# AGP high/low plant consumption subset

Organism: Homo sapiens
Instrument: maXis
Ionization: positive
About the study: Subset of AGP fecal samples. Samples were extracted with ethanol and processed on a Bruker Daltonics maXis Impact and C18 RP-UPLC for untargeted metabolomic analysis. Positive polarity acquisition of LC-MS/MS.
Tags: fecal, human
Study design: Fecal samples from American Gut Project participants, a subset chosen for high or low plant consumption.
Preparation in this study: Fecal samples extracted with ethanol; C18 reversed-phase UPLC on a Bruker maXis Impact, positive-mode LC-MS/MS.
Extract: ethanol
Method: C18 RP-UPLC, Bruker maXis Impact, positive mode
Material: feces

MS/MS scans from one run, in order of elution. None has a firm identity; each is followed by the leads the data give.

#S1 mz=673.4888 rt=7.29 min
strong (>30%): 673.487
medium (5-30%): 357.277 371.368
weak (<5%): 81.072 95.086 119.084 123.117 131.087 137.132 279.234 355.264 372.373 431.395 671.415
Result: By mass alone: 137.132 C10H17+, 123.117 C9H15+, 95.086 C7H11+.

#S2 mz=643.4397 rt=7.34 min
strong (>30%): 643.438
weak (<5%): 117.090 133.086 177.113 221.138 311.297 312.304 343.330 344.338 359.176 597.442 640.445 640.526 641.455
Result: By mass alone: 133.086 C6H13O3+. Commonly read as 133.086 (polyethylene glycol unit), though other structures fit.

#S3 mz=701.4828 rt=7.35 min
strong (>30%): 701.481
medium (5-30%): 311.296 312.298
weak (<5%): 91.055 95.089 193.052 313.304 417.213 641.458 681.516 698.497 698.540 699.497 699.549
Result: No confident match or formula.

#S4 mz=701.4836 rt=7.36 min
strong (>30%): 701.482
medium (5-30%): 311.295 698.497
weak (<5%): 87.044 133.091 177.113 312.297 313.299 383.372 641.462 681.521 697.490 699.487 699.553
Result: By mass alone: 87.044 C4H7O2+.

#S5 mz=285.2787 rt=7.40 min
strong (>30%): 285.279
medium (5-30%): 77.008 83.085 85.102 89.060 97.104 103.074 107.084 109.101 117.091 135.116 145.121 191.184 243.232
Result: Ion formula C18H37O2+; adduct and structure open.

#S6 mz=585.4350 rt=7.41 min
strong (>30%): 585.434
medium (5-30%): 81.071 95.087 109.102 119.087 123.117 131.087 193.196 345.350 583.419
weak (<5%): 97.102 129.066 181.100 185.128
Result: By mass alone: 129.066 C5H9N2O2+, 123.117 C9H15+, 109.102 C8H13+, 97.102 C7H13+.

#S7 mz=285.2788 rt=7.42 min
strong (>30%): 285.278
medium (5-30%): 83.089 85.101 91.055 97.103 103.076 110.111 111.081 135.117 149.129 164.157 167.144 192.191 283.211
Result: Fragment formulas: 103.076 C5H11O2+, 85.101 C6H13+. Tentatively the lipid FA 18:0 (C18H36O2, [M+H]+).

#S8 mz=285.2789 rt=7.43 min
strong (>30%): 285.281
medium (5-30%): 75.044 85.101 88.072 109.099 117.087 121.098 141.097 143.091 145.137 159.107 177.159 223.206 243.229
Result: Peaks explained: 223.206 C15H27O+, 85.101 C6H13+, 75.044 C3H7O2+. C18H37O2+; most likely C18H36O2 as [M+H]+. No structure assigned.

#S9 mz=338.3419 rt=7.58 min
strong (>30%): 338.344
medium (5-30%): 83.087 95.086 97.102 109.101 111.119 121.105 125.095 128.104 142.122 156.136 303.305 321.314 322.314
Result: Ion formula C22H44NO+; adduct and structure open. A better scan would help confirm this.

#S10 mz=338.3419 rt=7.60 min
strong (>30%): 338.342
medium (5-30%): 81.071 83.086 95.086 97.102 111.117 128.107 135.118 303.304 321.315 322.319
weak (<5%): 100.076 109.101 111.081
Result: Tentatively the lipid FA 22:1 amide (C22H43NO, [M+H]+). Estimated probability 0.50.

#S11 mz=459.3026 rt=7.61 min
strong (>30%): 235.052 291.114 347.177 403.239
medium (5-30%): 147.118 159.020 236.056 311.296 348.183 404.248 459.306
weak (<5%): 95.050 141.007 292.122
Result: Fragments: 403.239 C24H36O3P+, 347.177 C20H28O3P+, 235.052 C12H12O3P+, 159.020 C6H8O3P+. C28H44O3P+; most likely C28H43O3P as [M+H]+. No structure assigned. Likely class: Benzene and substituted derivatives. Estimated probability 0.89.
Possible structures for C28H43O3P [M+H]+ (probability): bis(2,4-ditert-butylphenyl) hydrogen phosphite, CC(C)(C)c1ccc(OP(O)Oc2ccc(C(C)(C)C)cc2C(C)(C)C)c(C(C)(C)C)c1: 0.49 | bis(3,5-ditert-butylphenyl) hydrogen phosphite, CC(C)(C)c1cc(OP(O)Oc2cc(C(C)(C)C)cc(C(C)(C)C)c2)cc(C(C)(C)C)c1: 0.03 | bis(3,4-ditert-butylphenyl) hydrogen phosphite, CC(C)(C)c1ccc(OP(O)Oc2ccc(C(C)(C)C)c(C(C)(C)C)c2)cc1C(C)(C)C: 0.03 | other: 0.45

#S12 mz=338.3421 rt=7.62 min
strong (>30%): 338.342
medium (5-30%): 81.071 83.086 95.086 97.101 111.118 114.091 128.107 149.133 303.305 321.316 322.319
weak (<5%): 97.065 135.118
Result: Peaks explained: 321.316 C22H41O+, 303.305 C22H39+, 97.101 C7H13+, 83.086 C6H11+. Tentatively the lipid FA 22:1 amide (C22H43NO, [M+H]+). Estimated probability 0.51.

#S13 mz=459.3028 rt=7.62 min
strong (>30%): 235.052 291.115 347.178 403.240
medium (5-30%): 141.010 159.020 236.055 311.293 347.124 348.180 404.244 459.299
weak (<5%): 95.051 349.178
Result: Fragment formulas: 403.240 C24H36O3P+, 347.178 C20H28O3P+. C28H44O3P+; most likely C28H43O3P as [M+H]+. No structure assigned. Likely class: Benzene and substituted derivatives. Estimated probability 0.87.
Possible structures for C28H43O3P [M+H]+ (probability): bis(2,4-ditert-butylphenyl) hydrogen phosphite, CC(C)(C)c1ccc(OP(O)Oc2ccc(C(C)(C)C)cc2C(C)(C)C)c(C(C)(C)C)c1: 0.49 | bis(3,5-ditert-butylphenyl) hydrogen phosphite, CC(C)(C)c1cc(OP(O)Oc2cc(C(C)(C)C)cc(C(C)(C)C)c2)cc(C(C)(C)C)c1: 0.03 | bis(3,4-ditert-butylphenyl) hydrogen phosphite, CC(C)(C)c1ccc(OP(O)Oc2ccc(C(C)(C)C)c(C(C)(C)C)c2)cc1C(C)(C)C: 0.03 | other: 0.45

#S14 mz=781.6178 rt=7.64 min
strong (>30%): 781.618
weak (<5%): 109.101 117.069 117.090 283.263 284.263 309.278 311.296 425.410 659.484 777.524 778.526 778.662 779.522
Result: By mass alone: 109.101 C8H13+.

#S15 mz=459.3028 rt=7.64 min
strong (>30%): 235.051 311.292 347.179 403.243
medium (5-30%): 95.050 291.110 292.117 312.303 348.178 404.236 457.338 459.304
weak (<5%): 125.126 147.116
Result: Ion formula C28H44O3P+; adduct and structure open. A better scan would help confirm this.

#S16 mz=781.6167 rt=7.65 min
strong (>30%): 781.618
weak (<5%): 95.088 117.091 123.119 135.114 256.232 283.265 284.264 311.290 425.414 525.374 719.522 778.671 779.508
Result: By mass alone: 135.114 C5H15N2O2+.

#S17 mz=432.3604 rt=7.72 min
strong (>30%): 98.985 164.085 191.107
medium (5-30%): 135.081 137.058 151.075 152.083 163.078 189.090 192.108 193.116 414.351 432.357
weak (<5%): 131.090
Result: Neutral losses: H2O to 414.351. By mass alone: 135.081 C9H11O+.

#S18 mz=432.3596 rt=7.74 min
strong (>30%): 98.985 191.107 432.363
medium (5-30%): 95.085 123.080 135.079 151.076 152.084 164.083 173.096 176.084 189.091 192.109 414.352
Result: By mass alone: 123.080 C8H11O+, 95.085 C7H11+.

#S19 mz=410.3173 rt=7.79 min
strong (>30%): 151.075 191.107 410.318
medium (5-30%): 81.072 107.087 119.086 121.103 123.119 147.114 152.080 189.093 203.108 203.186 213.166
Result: Unknown.

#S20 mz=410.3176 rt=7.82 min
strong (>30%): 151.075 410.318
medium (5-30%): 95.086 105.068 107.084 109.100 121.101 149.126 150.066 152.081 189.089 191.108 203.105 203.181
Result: By mass alone: 121.101 C9H13+, 95.086 C7H11+.

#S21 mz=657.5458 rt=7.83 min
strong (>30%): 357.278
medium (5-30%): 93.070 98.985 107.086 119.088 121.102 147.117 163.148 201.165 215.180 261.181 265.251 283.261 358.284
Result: C42H73O5+; most likely C42H72O5 as [M+H]+. No structure assigned. Likely class: Steroids and steroid derivatives. A better scan would help confirm this. Estimated probability 0.88.
Possible structures for C42H72O5 [M+H]+ (probability): CCCCCCCCC=CCCCCCCCC(=O)OC1CCC2(C)C(CCC3C2CC(O)C2(C)C(C(C)CCC(=O)O)CCC32)C1: 0.26 | CCCCCCCCC=CCCCCCCCC(=O)OC1CCC2(C)C(C1)CC(O)C1C2CCC2(C)C(C(C)CCC(=O)O)CCC12 (in silico): 0.05 | other: 0.69

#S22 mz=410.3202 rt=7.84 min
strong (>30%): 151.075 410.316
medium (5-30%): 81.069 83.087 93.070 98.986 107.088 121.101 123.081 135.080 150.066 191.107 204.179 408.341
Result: By mass alone: 135.080 C9H11O+, 121.101 C9H13+, 93.070 C7H9+.

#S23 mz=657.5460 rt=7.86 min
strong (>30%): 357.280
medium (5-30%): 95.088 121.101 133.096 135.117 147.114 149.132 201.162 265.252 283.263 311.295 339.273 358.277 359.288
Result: Tentative composition C42H73O5+. This ion alone may not settle the call. Estimated probability 0.82.

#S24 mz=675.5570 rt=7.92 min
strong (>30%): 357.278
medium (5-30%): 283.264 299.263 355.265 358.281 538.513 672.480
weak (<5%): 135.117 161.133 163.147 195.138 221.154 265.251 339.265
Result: Main product ions: 357.278 C24H37O2+, 355.265 C24H35O2+, 283.264 C18H35O2+. C42H75O6+; most likely C42H74O6 as [M+H]+. No structure assigned. Likely class: Steroids and steroid derivatives. Estimated probability 0.86.
Possible structures for C42H74O6 [M+H]+ (probability): CCCCCCC(O)CCCCCCCCCCC(=O)OC1CCC2(C)C(CCC3C2CC(O)C2(C)C(C(C)CCC(=O)O)CCC32)C1 (in silico): 0.08 | CCCCCCC(O)CCCCCCCCCCC(=O)OC1CCC2(C)C(C1)CC(O)C1C2CCC2(C)C(C(C)CCC(=O)O)CCC12 (in silico): 0.06 | other: 0.86

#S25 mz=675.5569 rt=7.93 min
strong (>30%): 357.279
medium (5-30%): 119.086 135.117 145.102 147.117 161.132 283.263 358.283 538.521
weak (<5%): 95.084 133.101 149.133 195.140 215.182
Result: Assigned ions: 357.279 C24H37O2+, 283.263 C18H35O2+. C42H75O6+; most likely C42H74O6 as [M+H]+. No structure assigned. Likely class: Steroids and steroid derivatives. Estimated probability 0.86.
Possible structures for C42H74O6 [M+H]+ (probability): CCCCCCC(O)CCCCCCCCCCC(=O)OC1CCC2(C)C(CCC3C2CC(O)C2(C)C(C(C)CCC(=O)O)CCC32)C1 (in silico): 0.08 | CCCCCCC(O)CCCCCCCCCCC(=O)OC1CCC2(C)C(C1)CC(O)C1C2CCC2(C)C(C(C)CCC(=O)O)CCC12 (in silico): 0.06 | other: 0.86

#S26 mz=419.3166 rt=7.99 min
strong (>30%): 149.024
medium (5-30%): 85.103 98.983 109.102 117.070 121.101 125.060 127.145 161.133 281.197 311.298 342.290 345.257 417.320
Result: Assigned ions: 149.024 C8H5O3+, 125.060 C7H9O2+, 121.101 C9H13+. Tentative composition C26H43O4+. Likely class: Benzene and substituted derivatives. Estimated probability 0.86.

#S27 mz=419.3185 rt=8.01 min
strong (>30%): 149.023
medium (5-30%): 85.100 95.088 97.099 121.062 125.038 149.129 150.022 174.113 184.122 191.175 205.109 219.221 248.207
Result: By mass alone: 174.113 C8H16NO3+, 149.129 C6H17N2O2+.

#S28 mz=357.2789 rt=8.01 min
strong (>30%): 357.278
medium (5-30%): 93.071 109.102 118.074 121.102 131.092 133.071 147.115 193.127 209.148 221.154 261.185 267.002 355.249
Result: Assigned ions: 261.185 C17H25O2+, 221.154 C14H21O2+, 121.102 C9H13+, 109.102 C8H13+. Tentative composition C24H37O2+.

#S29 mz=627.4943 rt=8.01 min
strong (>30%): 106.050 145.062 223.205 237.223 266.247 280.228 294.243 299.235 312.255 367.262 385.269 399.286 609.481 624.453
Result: Main product ions: 280.228 C17H30NO2+, 223.205 C15H27O+, 106.050 C3H8NO3+. Tentative composition C35H67N2O7+.
